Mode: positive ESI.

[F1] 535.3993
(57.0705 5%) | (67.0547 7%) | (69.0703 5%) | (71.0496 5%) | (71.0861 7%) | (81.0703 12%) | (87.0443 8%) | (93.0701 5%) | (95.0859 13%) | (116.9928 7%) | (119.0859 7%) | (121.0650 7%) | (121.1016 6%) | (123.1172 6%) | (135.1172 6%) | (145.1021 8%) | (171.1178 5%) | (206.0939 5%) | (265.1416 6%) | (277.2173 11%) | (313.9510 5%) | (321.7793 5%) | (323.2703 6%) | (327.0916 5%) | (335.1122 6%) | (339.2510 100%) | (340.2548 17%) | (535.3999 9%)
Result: Small ions: 135.1172 C10H15+, 121.0650 C8H9O+, 119.0859 C9H11+, 95.0859 C7H11+, 87.0443 C4H7O2+, 81.0703 C6H9+, 71.0861 C5H11+, 67.0547 C5H7+. It comes off at 401 s.

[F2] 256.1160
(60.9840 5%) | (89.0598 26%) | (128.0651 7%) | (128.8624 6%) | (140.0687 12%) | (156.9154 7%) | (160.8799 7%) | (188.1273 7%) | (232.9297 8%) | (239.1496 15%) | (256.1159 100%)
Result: Composition C10H19NNaO5+; not identified further. Another ion of the same compound would help confirm this. It comes off at 114 s.

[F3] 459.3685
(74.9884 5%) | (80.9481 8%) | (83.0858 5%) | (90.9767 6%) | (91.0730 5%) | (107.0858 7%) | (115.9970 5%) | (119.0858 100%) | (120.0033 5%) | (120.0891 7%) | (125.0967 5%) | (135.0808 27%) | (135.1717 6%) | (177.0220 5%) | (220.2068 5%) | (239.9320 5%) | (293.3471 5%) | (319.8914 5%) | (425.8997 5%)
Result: Small ions: 135.0808 C9H11O+, 119.0858 C9H11+, 107.0858 C8H11+, 83.0858 C6H11+. Ranked ion formulas (unconfirmed): C26H51O6+, score 0.41. It comes off at 381 s.

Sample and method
Organism: Homo sapiens
MS platform: Q Exactive
This injection: material: serum
Dataset: U19 T1000 Serum Untargeted Metabolomics
